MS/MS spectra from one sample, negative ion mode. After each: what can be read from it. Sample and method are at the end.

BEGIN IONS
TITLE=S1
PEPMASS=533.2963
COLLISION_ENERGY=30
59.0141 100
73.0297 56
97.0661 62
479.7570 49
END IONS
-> Tentative composition C26H45O11-. The spectrum may be mixed. Eluted at 757 s.
Fragment ions: 97.0661 C6H9O- | 73.0297 C3H5O2- | 59.0141 C2H3O2-

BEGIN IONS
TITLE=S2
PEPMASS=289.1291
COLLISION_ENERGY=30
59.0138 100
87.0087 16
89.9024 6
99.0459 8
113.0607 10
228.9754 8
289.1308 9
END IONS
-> Tentative composition C13H21O7-. Eluted at 760 s.
Fragment ions: 289.1308 C13H21O7- precursor | 113.0607 C6H9O2- | 99.0459 C5H7O2- | 87.0087 C3H3O3- | 59.0138 C2H3O2-

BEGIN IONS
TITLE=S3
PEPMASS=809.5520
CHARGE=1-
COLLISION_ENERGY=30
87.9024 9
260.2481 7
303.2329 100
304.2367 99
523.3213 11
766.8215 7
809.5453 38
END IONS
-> Tentative composition C45H79NO9P-. What was isolated is the M+1 isotope of that ion. Eluted at 755 s.

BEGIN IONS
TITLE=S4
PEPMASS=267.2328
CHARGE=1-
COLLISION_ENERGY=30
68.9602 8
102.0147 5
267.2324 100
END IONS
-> Tentative composition C17H31O2-. Possibly formed in the source. Eluted at 756 s.

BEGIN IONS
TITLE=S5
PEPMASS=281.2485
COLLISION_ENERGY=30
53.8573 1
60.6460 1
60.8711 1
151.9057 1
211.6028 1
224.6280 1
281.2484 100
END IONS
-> Tentative composition C18H33O2-. This scan alone may not settle the call. Eluted at 758 s.

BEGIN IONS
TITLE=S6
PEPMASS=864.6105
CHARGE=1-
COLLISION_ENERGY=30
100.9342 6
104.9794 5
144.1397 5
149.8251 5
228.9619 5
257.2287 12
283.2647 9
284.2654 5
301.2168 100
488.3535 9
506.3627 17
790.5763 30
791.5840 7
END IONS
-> Tentative composition C49H87NO9P-. Eluted at 757 s.
Fragment ions: 790.5763 C46H81NO7P- loss of C3H6O2 | 506.3627 C26H53NO6P- | 301.2168 C20H29O2- | 283.2647 C18H35O2- | 144.1397 C8H18NO-

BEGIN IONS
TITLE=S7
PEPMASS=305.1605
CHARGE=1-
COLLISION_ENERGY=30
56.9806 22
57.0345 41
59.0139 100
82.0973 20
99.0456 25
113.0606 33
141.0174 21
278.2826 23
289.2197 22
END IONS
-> Composition C14H25O7-; not identified further. This scan alone may not settle the call. Eluted at 759 s.
Fragment ions: 113.0606 C6H9O2- | 99.0456 C5H7O2- | 59.0139 C2H3O2- | 57.0345 C3H5O-

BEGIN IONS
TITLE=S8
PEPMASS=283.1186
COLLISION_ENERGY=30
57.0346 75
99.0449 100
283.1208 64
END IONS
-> Tentative composition C14H19O6-. The spectrum may be mixed. Eluted at 760 s.
Fragment ions: 283.1208 C14H19O6- precursor | 99.0449 C5H7O2- | 57.0346 C3H5O-

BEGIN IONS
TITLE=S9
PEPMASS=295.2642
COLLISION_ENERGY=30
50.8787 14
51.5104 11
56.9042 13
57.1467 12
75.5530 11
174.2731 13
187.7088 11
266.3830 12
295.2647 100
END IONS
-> Composition C19H35O2-; not identified further. Possibly formed in the source. The spectrum may be mixed. Eluted at 759 s.

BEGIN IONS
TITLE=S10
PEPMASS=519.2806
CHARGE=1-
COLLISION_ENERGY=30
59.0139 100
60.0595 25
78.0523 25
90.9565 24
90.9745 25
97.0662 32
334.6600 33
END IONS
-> Tentative composition C25H43O11-. This ion alone may not settle the call. The spectrum may be mixed. Eluted at 756 s.
Fragment ions: 97.0662 C6H9O- | 59.0139 C2H3O2-

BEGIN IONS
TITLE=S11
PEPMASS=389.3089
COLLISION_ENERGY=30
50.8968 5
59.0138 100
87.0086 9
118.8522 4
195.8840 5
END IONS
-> Formula candidates: C22H45O3S- 0.31. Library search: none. The spectrum may be mixed. Eluted at 760 s.

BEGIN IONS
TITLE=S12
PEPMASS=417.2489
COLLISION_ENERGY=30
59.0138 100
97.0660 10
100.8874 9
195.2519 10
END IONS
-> Tentative composition C21H37O8-. The spectrum may be mixed. Eluted at 757 s.
Fragment ions: 97.0660 C6H9O- | 59.0138 C2H3O2-

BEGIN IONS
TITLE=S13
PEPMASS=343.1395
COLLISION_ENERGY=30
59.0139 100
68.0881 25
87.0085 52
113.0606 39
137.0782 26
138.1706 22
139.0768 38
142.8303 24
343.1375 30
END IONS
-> Tentative composition C16H23O8-. The spectrum may be mixed. Eluted at 757 s.
Fragment ions: 343.1375 C16H23O8- precursor | 139.0768 C8H11O2- | 113.0606 C6H9O2- | 87.0085 C3H3O3- | 59.0139 C2H3O2-

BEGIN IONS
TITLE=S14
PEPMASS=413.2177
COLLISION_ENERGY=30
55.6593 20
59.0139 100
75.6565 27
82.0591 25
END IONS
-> Tentative composition C21H33O8-. This scan alone may not settle the call. The spectrum may be mixed. Eluted at 759 s.
Fragment ions: 59.0139 C2H3O2-

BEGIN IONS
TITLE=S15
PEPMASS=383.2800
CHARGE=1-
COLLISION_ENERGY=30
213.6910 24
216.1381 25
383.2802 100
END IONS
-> Tentative composition C22H39O5-. This scan alone may not settle the call. The spectrum may be mixed. Eluted at 757 s.

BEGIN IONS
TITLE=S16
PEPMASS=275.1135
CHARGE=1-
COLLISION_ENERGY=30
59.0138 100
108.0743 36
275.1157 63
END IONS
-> C12H19O7-; most likely C12H20O7 as [M-H]-. No structure assigned. This scan alone may not settle the call. The spectrum may be mixed. Eluted at 755 s.
Fragment ions: 275.1157 C12H19O7- precursor | 59.0138 C2H3O2-

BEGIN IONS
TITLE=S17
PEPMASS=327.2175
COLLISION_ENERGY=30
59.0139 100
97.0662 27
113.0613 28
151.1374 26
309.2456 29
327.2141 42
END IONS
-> Composition C18H31O5-; not identified further. This scan alone may not settle the call. The spectrum may be mixed. Eluted at 759 s.
Fragment ions: 327.2141 C18H31O5- precursor | 113.0613 C6H9O2- | 97.0662 C6H9O- | 59.0139 C2H3O2-

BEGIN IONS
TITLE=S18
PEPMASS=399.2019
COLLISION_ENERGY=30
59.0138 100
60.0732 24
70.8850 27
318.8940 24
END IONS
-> Tentative composition C20H31O8-. The spectrum may be mixed. Eluted at 759 s.
Fragment ions: 59.0138 C2H3O2-

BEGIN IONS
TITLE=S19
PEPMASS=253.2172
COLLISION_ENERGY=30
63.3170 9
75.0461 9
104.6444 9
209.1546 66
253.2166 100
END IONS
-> C16H29O2-; most likely C16H30O2 as [M-H]-. No structure assigned. This scan alone may not settle the call. The spectrum may be mixed. Eluted at 755 s.
Fragment ions: 253.2166 C16H29O2- precursor | 209.1546 C13H21O2- loss of C3H8 | 75.0461 C3H7O2-

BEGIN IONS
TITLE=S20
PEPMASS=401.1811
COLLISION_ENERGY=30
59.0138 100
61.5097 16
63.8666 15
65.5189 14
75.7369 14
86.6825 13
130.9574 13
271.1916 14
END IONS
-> Tentative composition C19H29O9-. The spectrum may be mixed. Eluted at 759 s.
Fragment ions: 271.1916 C15H27O4- | 59.0138 C2H3O2-

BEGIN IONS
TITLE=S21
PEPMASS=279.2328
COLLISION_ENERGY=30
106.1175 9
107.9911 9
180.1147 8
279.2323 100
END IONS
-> Tentative composition C18H31O2-. This scan alone may not settle the call. Eluted at 757 s.

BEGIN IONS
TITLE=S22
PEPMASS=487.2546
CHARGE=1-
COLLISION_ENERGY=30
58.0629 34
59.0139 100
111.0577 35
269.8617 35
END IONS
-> Tentative composition C24H39O10-. This scan alone may not settle the call. Much of the strong signal is not assigned to this ion. The spectrum may be mixed. Eluted at 756 s.

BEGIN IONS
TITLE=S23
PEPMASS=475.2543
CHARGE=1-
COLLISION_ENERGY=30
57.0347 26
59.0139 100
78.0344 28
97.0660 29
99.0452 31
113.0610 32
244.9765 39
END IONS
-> Tentative composition C23H39O10-. This scan alone may not settle the call. Eluted at 758 s.
Fragment ions: 113.0610 C6H9O2- | 99.0452 C5H7O2- | 97.0660 C6H9O- | 59.0139 C2H3O2- | 57.0347 C3H5O-

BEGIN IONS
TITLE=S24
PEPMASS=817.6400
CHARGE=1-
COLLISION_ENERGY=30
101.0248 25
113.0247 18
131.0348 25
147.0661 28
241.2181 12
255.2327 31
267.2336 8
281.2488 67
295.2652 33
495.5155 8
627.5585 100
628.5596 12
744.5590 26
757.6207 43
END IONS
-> Neutral losses: C2H4O2 to 757.6207. No confident formula. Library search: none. Eluted at 759 s.

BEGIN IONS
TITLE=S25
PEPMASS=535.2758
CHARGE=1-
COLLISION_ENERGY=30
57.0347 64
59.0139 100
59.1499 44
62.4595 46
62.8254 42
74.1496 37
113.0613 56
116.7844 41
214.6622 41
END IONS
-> Tentative composition C25H43O12-. This ion alone may not settle the call. Much of the strong signal is not assigned to this ion. Eluted at 757 s.

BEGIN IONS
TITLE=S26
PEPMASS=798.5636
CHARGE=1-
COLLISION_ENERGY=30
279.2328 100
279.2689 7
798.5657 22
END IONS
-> Tentative composition C44H81NO9P-. Eluted at 759 s.
Fragment ions: 798.5657 C44H81NO9P- precursor | 279.2689 C19H35O- | 279.2328 C18H31O2-
Ranked candidates for C44H82NO9P [M-H]-: CCCCCCC=CC=CCCCCCCCC(=O)OC(COC(=O)CC)COP(=O)(O)OCCNC(=O)CCCCCCCCCCCCCCCCC (0.10) | CCCCCC=CCC=CCCCCCCCC(=O)OCC(COP(=O)(O)OCCNC(=O)CCCCC)OC(=O)CCCCCCCCCCCCCC (0.03) | CCCCCC=CCC=CCCCCCCCC(=O)OCC(COP(=O)(O)OCCNC(=O)CCCCCCC)OC(=O)CCCCCCCCCCCC (0.03) | something else (0.84)

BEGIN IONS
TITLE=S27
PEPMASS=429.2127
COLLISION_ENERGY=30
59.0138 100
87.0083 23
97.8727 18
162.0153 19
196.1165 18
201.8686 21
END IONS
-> Tentative composition C21H33O9-. The spectrum may be mixed. Eluted at 755 s.
Fragment ions: 87.0083 C3H3O3- | 59.0138 C2H3O2-

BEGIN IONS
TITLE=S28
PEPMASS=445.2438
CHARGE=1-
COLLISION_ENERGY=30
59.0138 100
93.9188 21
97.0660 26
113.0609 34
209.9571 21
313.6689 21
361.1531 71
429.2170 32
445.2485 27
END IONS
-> Tentative composition C22H37O9-. This scan alone may not settle the call. The spectrum may be mixed. Eluted at 755 s.

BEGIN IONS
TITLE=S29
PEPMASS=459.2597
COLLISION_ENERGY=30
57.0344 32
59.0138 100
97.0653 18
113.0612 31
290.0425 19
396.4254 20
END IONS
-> Tentative composition C23H39O9-. The spectrum may be mixed. Eluted at 758 s.
Fragment ions: 113.0612 C6H9O2- | 97.0653 C6H9O- | 59.0138 C2H3O2- | 57.0344 C3H5O-

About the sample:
Source: Caenorhabditis elegans
Acquired on: Thermo Orbitrap ID-X Tribrid
Study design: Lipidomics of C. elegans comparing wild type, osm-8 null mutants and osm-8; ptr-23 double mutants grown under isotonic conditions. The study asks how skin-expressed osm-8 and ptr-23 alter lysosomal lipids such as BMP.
Method: negative mode lipidomics, C18
Medium: NGM plates with OP50, 51 mM NaCl
Genotype: wild type
Time: day 1 adult
Material: whole worms (day 1 adults)
Project: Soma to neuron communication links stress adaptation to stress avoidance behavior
